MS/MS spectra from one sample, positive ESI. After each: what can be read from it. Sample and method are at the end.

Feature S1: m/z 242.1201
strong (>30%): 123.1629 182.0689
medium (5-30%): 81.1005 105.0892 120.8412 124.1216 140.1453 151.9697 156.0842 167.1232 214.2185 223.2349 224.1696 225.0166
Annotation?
Ion formula probably C12H20NO2S+. This scan alone may not settle the call. Much of the strong signal is not assigned to this ion. It comes off at 11 s.

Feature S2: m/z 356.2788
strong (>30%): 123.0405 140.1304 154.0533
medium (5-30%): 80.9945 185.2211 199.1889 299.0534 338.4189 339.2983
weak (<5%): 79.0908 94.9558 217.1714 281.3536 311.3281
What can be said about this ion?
Ion formula probably C20H38NO4+. This scan alone may not settle the call. Much of the strong signal is not assigned to this ion. It comes off at 52 s.

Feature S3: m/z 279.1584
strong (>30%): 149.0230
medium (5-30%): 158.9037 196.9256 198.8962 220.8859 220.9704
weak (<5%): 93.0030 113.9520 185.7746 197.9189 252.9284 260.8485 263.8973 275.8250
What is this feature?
C16H23O4+; most likely C16H22O4 as [M+H]+. No structure assigned. This scan alone may not settle the call. Estimated probability 0.92. It comes off at 54 s.
Possible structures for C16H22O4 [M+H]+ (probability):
- 30% Dibutyl phthalate, CCCCOC(=O)c1ccccc1C(=O)OCCCC
- 6% Diisobutyl phthalate, CC(C)COC(=O)c1ccccc1C(=O)OCC(C)C
- 4% MEHP, CCCCC(CC)COC(=O)c1ccccc1C(=O)O
- 60% not listed
Peak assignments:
- 149.0230: C8H5O3+

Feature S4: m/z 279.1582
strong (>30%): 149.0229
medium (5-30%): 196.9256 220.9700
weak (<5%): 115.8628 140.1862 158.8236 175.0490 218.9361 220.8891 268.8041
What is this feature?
C16H23O4+; most likely C16H22O4 as [M+H]+. No structure assigned. Estimated probability 0.95. It comes off at 76 s.
Possible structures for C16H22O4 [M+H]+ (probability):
- 30% Dibutyl phthalate, CCCCOC(=O)c1ccccc1C(=O)OCCCC
- 11% Diisobutyl phthalate, CC(C)COC(=O)c1ccccc1C(=O)OCC(C)C
- 8% MEHP, CCCCC(CC)COC(=O)c1ccccc1C(=O)O
- 5% Octyl hydrogen phthalate, CCCCCCCCOC(=O)c1ccccc1C(=O)O
- 46% not listed
Peak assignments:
- 149.0229: C8H5O3+

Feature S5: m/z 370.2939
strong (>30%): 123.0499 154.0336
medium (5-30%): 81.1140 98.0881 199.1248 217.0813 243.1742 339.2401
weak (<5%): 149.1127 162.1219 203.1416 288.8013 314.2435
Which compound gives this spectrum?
Ion formula probably C21H40NO4+. This scan alone may not settle the call. Much of the strong signal is not assigned to this ion. It comes off at 99 s.

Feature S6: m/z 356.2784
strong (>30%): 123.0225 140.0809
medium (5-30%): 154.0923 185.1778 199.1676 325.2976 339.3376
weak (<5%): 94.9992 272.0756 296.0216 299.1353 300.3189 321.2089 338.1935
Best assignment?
Ion formula probably C20H38NO4+. This scan alone may not settle the call. It comes off at 100 s.

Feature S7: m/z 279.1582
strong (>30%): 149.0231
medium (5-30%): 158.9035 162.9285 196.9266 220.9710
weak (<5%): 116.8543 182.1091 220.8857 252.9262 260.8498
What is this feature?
C16H23O4+; most likely C16H22O4 as [M+H]+. No structure assigned. Estimated probability 0.94. It comes off at 100 s.
Possible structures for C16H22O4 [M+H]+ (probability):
- 30% Dibutyl phthalate, CCCCOC(=O)c1ccccc1C(=O)OCCCC
- 11% Diisobutyl phthalate, CC(C)COC(=O)c1ccccc1C(=O)OCC(C)C
- 8% MEHP, CCCCC(CC)COC(=O)c1ccccc1C(=O)O
- 5% Octyl hydrogen phthalate, CCCCCCCCOC(=O)c1ccccc1C(=O)O
- 46% not listed
Peak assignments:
- 149.0231: C8H5O3+

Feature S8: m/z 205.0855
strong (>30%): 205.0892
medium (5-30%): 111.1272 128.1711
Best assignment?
Ion formula probably C12H13O3+. This scan alone may not settle the call. It comes off at 132 s.

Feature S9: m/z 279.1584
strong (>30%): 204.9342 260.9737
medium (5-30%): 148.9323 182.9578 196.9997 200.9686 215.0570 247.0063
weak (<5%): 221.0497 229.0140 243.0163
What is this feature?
Ion formula probably C16H23O4+. This scan alone may not settle the call. Much of the strong signal is not assigned to this ion. It comes off at 137 s.

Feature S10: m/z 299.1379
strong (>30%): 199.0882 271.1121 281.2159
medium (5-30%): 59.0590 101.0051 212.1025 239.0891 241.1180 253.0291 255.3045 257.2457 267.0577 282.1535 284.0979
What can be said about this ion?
Ion formula probably C17H19N2O3+. This scan alone may not settle the call. It comes off at 142 s.

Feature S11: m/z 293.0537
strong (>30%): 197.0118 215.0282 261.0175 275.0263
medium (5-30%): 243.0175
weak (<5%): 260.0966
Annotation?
Likely inorganic or metal-containing ion. This scan alone may not settle the call. Estimated probability 0.78. It comes off at 144 s.

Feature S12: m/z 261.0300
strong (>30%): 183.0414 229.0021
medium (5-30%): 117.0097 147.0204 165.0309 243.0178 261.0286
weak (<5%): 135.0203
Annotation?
Likely metal adduct ion. Estimated probability 0.72. It comes off at 146 s.

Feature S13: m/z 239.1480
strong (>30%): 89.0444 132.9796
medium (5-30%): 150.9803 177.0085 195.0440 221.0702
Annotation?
Composition C10H23O6+; not identified further. This scan alone may not settle the call. Much of the strong signal is not assigned to this ion. It comes off at 148 s.

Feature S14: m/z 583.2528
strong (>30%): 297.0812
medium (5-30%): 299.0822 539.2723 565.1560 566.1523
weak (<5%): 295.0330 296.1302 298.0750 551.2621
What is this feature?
Ion formula probably C33H35N4O6+. This scan alone may not settle the call. Estimated probability 0.69. It comes off at 152 s.
Peak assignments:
- 297.0812: C11H13N4O6+

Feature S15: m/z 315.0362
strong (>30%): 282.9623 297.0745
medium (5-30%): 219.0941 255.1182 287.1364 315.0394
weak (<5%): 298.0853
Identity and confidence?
Likely inorganic or metal-containing ion. This scan alone may not settle the call. Estimated probability 0.78. It comes off at 161 s.

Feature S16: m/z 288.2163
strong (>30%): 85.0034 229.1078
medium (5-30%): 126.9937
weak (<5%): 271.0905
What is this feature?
Ion formula probably C15H30NO4+. This scan alone may not settle the call. Much of the strong signal is not assigned to this ion. It comes off at 177 s.

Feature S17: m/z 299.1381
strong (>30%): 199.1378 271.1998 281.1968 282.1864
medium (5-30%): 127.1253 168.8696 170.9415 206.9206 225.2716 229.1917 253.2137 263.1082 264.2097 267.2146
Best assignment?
Ion formula probably C17H19N2O3+. This scan alone may not settle the call. Much of the strong signal is not assigned to this ion. It comes off at 179 s.

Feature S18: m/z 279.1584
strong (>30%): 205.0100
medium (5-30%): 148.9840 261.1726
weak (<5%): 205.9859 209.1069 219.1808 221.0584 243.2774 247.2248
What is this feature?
Composition C16H23O4+; not identified further. This scan alone may not settle the call. Much of the strong signal is not assigned to this ion. It comes off at 184 s.

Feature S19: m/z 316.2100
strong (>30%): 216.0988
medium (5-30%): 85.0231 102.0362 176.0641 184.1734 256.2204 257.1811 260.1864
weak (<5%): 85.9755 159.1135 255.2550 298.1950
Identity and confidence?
Ion formula probably C16H30NO5+. This scan alone may not settle the call. Estimated probability 0.76. It comes off at 187 s.

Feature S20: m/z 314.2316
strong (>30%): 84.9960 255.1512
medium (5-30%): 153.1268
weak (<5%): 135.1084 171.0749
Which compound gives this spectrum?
Composition C17H32NO4+; not identified further. This scan alone may not settle the call. Much of the strong signal is not assigned to this ion. It comes off at 191 s.

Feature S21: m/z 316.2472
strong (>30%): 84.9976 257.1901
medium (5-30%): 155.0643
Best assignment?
Ion formula probably C17H34NO4+. This scan alone may not settle the call. Much of the strong signal is not assigned to this ion. It comes off at 201 s.

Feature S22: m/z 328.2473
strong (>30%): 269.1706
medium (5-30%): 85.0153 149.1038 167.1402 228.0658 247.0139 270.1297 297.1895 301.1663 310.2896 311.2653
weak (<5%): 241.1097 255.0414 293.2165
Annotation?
Composition C18H34NO4+; not identified further. This scan alone may not settle the call. Much of the strong signal is not assigned to this ion. It comes off at 207 s.

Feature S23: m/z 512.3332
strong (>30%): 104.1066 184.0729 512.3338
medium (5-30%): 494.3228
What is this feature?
A weak lead: LPC 16:0;O, C24H50NO8P, [M+H]+. Estimated probability 0.99. It comes off at 216 s.
Peak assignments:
- 104.1066: C5H14NO+
- 184.0729: C5H15NO4P+
- 494.3228: C24H49NO7P+ (loss of H2O)
- 512.3338: C24H51NO8P+ (precursor)

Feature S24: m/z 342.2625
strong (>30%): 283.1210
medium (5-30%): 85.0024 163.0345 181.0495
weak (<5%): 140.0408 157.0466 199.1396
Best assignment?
Composition C19H36NO4+; not identified further. This scan alone may not settle the call. Much of the strong signal is not assigned to this ion. It comes off at 224 s.

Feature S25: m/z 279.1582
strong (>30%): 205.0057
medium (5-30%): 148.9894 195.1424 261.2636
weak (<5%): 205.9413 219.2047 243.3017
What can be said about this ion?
Composition C16H23O4+; not identified further. This scan alone may not settle the call. Much of the strong signal is not assigned to this ion. It comes off at 228 s.

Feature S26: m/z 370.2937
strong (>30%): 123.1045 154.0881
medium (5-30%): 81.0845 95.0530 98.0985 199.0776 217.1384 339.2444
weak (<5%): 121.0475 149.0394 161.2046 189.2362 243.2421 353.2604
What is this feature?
Ion formula probably C21H40NO4+. This scan alone may not settle the call. Estimated probability 0.75. It comes off at 231 s.

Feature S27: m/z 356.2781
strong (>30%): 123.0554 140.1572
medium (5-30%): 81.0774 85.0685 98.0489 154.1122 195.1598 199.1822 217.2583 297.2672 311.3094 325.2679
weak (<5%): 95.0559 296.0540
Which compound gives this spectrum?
Ion formula probably C20H38NO4+. This scan alone may not settle the call. It comes off at 235 s.

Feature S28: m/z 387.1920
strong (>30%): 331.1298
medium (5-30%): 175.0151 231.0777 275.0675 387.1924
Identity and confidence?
Losses from the precursor: C4H8 to 331.1298. Formula candidates: C19H32O6P+, score 0.15. It comes off at 238 s.

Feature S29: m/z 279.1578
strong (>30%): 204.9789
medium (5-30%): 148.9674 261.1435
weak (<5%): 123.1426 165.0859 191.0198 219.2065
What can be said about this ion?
Ion formula probably C16H23O4+. This scan alone may not settle the call. Much of the strong signal is not assigned to this ion. It comes off at 257 s.

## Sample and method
Organism: Homo sapiens
Mass spectrometer: LTQ Velos ETD
This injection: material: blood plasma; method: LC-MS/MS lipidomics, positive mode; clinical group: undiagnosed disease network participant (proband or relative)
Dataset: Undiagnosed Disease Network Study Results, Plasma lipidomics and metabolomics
